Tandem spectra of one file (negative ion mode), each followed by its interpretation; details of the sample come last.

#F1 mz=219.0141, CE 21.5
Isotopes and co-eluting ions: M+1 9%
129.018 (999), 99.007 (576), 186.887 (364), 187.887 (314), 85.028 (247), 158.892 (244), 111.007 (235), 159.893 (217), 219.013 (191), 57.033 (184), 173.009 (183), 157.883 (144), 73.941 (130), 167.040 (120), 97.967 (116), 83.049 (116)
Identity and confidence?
Ion formula probably C7H7O8-. Much of the strong signal is not assigned to this ion. tR 2.0 min.

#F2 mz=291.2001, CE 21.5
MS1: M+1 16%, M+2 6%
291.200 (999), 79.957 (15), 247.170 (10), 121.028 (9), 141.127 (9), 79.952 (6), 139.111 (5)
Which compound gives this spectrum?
Ion formula probably C15H31O3S-. tR 2.0 min.

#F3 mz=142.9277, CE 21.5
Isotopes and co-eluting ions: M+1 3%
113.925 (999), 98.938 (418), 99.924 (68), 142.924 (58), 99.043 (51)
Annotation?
Likely inorganic or metal-containing ion. (p = 0.80). tR 2.0 min.

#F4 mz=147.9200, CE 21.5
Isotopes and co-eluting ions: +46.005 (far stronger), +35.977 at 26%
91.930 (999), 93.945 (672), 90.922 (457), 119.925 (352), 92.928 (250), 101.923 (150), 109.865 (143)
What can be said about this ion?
Likely inorganic or metal-containing ion. (p = 0.80). tR 2.0 min.

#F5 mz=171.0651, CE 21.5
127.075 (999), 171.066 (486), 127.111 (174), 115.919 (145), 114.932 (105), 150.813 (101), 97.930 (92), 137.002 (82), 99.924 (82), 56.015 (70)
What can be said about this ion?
Precursor loses CO2 to 127.075. The spectrum may be mixed. tR 2.0 min.

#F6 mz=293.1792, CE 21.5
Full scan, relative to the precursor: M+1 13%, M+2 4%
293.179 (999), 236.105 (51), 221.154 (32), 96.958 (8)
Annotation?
[M-H]- of C14H30O4S; probably Myristyl sulfate, CCCCCCCCCCCCCCOS(=O)(=O)O or a near isomer. tR 2.0 min.

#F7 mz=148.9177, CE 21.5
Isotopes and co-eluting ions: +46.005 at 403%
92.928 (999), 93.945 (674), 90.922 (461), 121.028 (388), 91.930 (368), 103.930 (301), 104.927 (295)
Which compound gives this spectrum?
Likely inorganic or metal-containing ion. (p = 0.80). tR 2.0 min.

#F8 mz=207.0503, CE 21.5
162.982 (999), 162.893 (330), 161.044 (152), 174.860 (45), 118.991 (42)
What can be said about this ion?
Likely inorganic or metal-containing ion. (p = 0.80) The spectrum may be mixed. tR 2.0 min.

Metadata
Organism or sample type: Solanum lycopersicum
Mass spectrometer: Thermo Q Exactive Plus Orbitrap
Material: roots
Strain: Moneymaker
Treatment: control (no waterlogging)
Method: C30 reversed phase, negative mode
Extract: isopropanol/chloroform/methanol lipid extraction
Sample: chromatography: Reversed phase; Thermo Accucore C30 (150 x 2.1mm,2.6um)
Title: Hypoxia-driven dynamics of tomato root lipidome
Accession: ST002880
